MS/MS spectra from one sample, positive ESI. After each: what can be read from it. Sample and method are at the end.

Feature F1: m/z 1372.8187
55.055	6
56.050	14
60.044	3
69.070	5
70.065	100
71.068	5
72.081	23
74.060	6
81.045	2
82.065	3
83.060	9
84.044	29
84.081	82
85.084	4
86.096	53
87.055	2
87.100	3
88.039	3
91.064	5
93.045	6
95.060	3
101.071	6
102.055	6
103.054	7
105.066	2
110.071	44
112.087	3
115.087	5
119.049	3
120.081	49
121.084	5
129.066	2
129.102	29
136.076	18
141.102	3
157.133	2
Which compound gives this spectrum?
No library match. Formula: undetermined. Low-mass fragments fit 110.071 C5H8N3+, 86.096 C5H12N+, 84.081 C5H10N+, 84.044 C4H6NO+, 70.065 C4H8N+. Eluted at 4.9 min.

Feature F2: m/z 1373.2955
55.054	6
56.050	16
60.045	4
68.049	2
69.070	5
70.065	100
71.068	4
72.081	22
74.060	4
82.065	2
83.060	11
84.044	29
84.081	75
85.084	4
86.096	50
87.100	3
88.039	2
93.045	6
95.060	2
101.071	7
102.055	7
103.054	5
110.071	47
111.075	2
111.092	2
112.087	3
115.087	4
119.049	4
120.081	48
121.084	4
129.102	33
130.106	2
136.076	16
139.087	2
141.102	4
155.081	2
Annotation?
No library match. Formula: undetermined. Low-mass fragments fit 110.071 C5H8N3+, 86.096 C5H12N+, 84.081 C5H10N+, 84.044 C4H6NO+, 70.065 C4H8N+. Eluted at 4.9 min.

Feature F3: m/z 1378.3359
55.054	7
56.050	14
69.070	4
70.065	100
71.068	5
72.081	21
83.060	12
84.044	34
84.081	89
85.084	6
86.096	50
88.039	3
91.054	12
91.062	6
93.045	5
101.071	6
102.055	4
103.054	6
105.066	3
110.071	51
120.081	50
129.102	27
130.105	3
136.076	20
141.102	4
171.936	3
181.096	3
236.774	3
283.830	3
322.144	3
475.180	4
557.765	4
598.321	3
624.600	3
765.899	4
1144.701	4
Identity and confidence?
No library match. Formula: undetermined. Low-mass fragments fit 110.071 C5H8N3+, 86.096 C5H12N+, 84.081 C5H10N+, 84.044 C4H6NO+, 70.065 C4H8N+. Eluted at 4.9 min.

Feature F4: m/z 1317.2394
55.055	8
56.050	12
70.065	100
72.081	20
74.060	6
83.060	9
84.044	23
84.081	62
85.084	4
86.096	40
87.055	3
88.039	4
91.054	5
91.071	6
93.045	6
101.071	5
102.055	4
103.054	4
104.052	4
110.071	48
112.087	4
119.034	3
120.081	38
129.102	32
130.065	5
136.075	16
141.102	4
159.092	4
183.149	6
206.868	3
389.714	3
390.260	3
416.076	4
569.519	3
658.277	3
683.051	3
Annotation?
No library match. Formula: undetermined. Low-mass fragments fit 110.071 C5H8N3+, 86.096 C5H12N+, 84.081 C5H10N+, 84.044 C4H6NO+, 70.065 C4H8N+. Eluted at 4.9 min.

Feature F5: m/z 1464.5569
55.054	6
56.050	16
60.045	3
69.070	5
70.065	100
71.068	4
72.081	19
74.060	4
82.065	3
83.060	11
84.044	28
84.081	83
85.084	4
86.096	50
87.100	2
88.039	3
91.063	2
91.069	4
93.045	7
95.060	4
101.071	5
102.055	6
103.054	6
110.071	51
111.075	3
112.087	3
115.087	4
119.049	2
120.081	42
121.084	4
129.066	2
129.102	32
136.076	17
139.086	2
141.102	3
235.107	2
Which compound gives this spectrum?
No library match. Formula: undetermined. Low-mass fragments fit 110.071 C5H8N3+, 86.096 C5H12N+, 84.081 C5H10N+, 84.044 C4H6NO+, 70.065 C4H8N+. Eluted at 4.9 min.

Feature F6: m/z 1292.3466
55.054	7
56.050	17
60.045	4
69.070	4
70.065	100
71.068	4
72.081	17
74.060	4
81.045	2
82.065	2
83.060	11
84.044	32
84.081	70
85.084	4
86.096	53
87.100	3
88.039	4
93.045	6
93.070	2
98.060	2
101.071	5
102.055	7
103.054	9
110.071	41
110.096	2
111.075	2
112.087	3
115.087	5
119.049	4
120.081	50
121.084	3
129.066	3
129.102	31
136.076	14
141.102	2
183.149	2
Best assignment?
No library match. Formula: undetermined. Low-mass fragments fit 110.071 C5H8N3+, 86.096 C5H12N+, 84.081 C5H10N+, 84.044 C4H6NO+, 70.065 C4H8N+. Eluted at 4.9 min.

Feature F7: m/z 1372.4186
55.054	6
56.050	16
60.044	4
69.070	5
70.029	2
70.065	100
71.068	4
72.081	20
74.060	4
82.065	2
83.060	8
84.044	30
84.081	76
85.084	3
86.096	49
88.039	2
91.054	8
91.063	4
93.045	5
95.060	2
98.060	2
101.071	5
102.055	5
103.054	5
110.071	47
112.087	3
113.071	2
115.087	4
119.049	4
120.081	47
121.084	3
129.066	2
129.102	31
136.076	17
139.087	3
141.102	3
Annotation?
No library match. Formula: undetermined. Low-mass fragments fit 110.071 C5H8N3+, 86.096 C5H12N+, 84.081 C5H10N+, 84.044 C4H6NO+, 70.065 C4H8N+. Eluted at 4.9 min.

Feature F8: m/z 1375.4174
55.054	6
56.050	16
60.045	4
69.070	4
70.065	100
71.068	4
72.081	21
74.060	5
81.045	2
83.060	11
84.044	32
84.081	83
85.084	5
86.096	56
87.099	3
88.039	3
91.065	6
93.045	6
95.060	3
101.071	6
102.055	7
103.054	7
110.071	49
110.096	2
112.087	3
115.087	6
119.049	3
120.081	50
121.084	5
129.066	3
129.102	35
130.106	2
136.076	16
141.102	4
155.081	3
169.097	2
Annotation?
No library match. Formula: undetermined. Low-mass fragments fit 110.071 C5H8N3+, 86.096 C5H12N+, 84.081 C5H10N+, 84.044 C4H6NO+, 70.065 C4H8N+. Eluted at 4.9 min.

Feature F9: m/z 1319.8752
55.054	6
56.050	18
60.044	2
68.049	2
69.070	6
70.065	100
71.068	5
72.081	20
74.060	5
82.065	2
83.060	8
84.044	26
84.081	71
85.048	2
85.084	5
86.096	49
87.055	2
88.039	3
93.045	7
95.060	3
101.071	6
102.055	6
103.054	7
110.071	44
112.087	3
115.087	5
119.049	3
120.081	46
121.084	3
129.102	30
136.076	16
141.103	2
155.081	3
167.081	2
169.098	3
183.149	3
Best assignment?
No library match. Formula: undetermined. Low-mass fragments fit 110.071 C5H8N3+, 86.096 C5H12N+, 84.081 C5H10N+, 84.044 C4H6NO+, 70.065 C4H8N+. Eluted at 4.9 min.

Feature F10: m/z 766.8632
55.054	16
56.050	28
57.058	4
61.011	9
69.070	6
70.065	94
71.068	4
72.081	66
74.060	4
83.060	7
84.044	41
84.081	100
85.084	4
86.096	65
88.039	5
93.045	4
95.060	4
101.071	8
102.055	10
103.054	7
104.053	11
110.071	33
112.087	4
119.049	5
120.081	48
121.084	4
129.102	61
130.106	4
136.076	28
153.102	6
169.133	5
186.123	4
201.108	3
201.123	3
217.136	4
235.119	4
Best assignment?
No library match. Formula: undetermined. Low-mass fragments fit 86.096 C5H12N+, 84.081 C5H10N+, 84.044 C4H6NO+, 72.081 C4H10N+, 70.065 C4H8N+. Eluted at 4.9 min.

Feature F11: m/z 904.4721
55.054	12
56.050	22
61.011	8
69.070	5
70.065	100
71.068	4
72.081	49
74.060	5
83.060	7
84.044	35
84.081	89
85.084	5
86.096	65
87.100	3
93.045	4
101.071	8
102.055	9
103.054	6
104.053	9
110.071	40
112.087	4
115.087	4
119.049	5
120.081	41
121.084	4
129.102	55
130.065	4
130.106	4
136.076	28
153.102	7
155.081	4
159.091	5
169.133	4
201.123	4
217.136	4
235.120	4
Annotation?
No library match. Formula: undetermined. Low-mass fragments fit 110.071 C5H8N3+, 86.096 C5H12N+, 84.081 C5H10N+, 72.081 C4H10N+, 70.065 C4H8N+. Eluted at 4.9 min.

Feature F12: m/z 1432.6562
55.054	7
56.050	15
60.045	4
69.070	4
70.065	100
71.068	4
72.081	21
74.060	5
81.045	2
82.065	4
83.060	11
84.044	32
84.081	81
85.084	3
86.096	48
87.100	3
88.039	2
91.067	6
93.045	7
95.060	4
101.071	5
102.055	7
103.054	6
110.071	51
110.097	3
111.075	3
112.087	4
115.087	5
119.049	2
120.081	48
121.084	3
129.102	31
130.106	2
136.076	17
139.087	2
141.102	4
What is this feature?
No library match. Formula: undetermined. Low-mass fragments fit 110.071 C5H8N3+, 86.096 C5H12N+, 84.081 C5H10N+, 84.044 C4H6NO+, 70.065 C4H8N+. Eluted at 4.9 min.

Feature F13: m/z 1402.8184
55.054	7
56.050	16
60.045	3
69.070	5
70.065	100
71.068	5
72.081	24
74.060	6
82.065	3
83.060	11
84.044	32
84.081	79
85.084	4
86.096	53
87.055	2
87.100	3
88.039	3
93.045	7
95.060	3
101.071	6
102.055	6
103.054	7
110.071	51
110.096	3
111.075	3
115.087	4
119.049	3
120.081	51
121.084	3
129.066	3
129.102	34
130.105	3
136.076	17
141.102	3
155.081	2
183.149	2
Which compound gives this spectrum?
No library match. Formula: undetermined. Low-mass fragments fit 110.071 C5H8N3+, 86.096 C5H12N+, 84.081 C5H10N+, 84.044 C4H6NO+, 70.065 C4H8N+. Eluted at 4.9 min.

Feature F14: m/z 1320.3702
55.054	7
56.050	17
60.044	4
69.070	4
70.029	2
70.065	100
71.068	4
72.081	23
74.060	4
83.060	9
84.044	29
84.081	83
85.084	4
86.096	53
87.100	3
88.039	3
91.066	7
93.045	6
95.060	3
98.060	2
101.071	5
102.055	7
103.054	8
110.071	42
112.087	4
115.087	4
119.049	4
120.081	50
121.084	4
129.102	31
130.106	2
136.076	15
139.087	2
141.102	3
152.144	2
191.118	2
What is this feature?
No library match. Formula: undetermined. Low-mass fragments fit 110.071 C5H8N3+, 86.096 C5H12N+, 84.081 C5H10N+, 84.044 C4H6NO+, 70.065 C4H8N+. Eluted at 4.9 min.

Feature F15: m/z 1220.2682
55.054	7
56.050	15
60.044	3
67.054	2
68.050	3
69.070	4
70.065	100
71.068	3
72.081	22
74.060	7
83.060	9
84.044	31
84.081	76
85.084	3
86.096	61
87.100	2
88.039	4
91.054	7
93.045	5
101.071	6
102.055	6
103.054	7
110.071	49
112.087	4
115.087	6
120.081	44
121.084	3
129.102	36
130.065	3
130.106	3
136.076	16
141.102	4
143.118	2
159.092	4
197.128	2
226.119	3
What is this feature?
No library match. Formula: undetermined. Low-mass fragments fit 110.071 C5H8N3+, 86.096 C5H12N+, 84.081 C5H10N+, 84.044 C4H6NO+, 70.065 C4H8N+. Eluted at 4.9 min.

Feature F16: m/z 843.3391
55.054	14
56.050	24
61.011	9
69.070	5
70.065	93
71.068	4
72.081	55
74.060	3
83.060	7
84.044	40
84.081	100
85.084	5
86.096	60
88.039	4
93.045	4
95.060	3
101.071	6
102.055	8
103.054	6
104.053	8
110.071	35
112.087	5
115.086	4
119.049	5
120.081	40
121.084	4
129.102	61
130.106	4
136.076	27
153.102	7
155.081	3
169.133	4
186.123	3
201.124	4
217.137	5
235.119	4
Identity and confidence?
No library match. Formula: undetermined. Low-mass fragments fit 86.096 C5H12N+, 84.081 C5H10N+, 84.044 C4H6NO+, 72.081 C4H10N+, 70.065 C4H8N+. Eluted at 5.0 min.

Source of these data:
Source: Mus musculus
Acquired on: Q Exactive
Run details: material: liver; extract: 70% methanol
Study: BAAT knockout mouse metabolome
Tags: Mouse, bile acid, BAAT
